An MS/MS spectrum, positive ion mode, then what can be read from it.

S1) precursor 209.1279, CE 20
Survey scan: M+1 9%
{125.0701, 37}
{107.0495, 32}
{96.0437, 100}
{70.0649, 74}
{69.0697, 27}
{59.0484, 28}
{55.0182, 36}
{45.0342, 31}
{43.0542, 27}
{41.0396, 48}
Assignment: Ion formula probably C11H17N2O2+. A better scan would help confirm this. Confidence 0.88. tR 6.3 min.
Assigned peaks: 43.0542 = C3H7+ (C8H10N2O2 lost) | 45.0342 = C2H5O+ (C9H12N2O lost) | 55.0182 = C3H3O+ (C8H14N2O lost) | 59.0484 = C3H7O+ (C8H10N2O lost) | 69.0697 = C5H9+ (C6H8N2O2 lost) | 70.0649 = C4H8N+ (C7H9NO2 lost) | 96.0437 = C5H6NO+ (C6H11NO lost) | 107.0495 = C7H7O+ (C4H10N2O lost) | 125.0701 = C6H9N2O+ (C5H8O lost)

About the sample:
Sample origin: Homo sapiens
MS platform: Bruker TIMS tof MS
Preparation in this study: Urine centrifuged, passed through 10 kDa FASP membrane (filtrate and residue collected) or left untreated, water-diluted; reversed-phase C18 LC, Bruker timsTOF/QTOF, positive mode, auto-MS/MS.
Material: urine
Extract: FASP residue (concentrate)
This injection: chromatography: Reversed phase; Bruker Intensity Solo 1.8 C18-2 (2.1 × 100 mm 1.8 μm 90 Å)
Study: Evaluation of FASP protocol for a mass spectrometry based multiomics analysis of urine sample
